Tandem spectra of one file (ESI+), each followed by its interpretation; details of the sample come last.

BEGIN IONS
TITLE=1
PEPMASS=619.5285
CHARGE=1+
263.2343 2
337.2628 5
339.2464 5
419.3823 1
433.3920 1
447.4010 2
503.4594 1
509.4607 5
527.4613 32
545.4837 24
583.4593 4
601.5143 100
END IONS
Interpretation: Composition C39H71O5+; not identified further. This scan alone may not settle the call. Retention time: 1352 s.

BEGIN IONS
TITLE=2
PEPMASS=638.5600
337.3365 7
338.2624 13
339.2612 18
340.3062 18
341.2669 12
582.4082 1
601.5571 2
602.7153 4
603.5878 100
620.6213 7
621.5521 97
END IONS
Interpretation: Reads as inorganic or metal-containing ion. This scan alone may not settle the call. Retention time: 1353 s.

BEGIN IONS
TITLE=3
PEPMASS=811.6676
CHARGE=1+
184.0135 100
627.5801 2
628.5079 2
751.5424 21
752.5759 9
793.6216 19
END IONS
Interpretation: Likely the lipid SM 42:3;O2 (C47H91N2O6P, [M+H]+). This scan alone may not settle the call. Retention time: 1354 s.

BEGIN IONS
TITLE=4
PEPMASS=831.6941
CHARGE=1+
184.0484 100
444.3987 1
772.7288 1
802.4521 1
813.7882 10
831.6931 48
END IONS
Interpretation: Likely the lipid SM 42:1;O3 (C47H95N2O7P, [M+H]+). This scan alone may not settle the call. Retention time: 1357 s.
Annotated peaks: m/z 184.0484 C7H8N2O4+•; m/z 831.6931 C47H96N2O7P+ precursor

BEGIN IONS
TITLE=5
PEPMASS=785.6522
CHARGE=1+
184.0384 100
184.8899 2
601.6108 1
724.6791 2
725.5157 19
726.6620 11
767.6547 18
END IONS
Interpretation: Ion formula probably C45H90N2O6P+. Retention time: 1359 s.
Annotated peaks: m/z 184.0384 C11H6NO2+

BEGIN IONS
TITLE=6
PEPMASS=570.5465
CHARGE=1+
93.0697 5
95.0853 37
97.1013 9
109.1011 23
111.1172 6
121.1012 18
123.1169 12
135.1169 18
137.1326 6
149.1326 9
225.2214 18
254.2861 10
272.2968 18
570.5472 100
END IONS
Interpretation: By mass alone: 149.1326 C11H17+, 137.1326 C10H17+, 135.1169 C10H15+, 123.1169 C9H15+, 121.1012 C9H13+, 111.1172 C8H15+, 109.1011 C8H13+, 97.1013 C7H13+, 95.0853 C7H11+, 93.0697 C7H9+. Retention time: 1362 s.

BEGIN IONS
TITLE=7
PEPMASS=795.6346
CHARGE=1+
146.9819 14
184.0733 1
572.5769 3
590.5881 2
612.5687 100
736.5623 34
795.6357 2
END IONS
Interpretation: Ion C44H89N2NaO6P+, likely [M+Na]+ of C44H89N2O6P; structure open. Likely class: Sphingolipids. Retention time: 1365 s.
Annotated peaks: m/z 146.9819 C2H5NaO4P+; m/z 736.5623 C41H80NNaO6P+ loss of C3H9N; m/z 795.6357 C44H89N2NaO6P+ precursor

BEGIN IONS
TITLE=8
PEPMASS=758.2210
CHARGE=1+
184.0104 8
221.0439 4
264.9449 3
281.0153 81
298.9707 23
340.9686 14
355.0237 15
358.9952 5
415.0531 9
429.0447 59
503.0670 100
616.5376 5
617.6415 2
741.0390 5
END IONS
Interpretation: Reads as siloxane background ion. This scan alone may not settle the call. Retention time: 1368 s.

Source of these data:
Instrument: LTQ Velos ETD
Study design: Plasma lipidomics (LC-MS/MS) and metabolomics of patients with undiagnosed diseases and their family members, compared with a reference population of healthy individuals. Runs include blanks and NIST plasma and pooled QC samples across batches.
Run type: pooled QC
Method: LC-MS/MS lipidomics, positive mode
Title: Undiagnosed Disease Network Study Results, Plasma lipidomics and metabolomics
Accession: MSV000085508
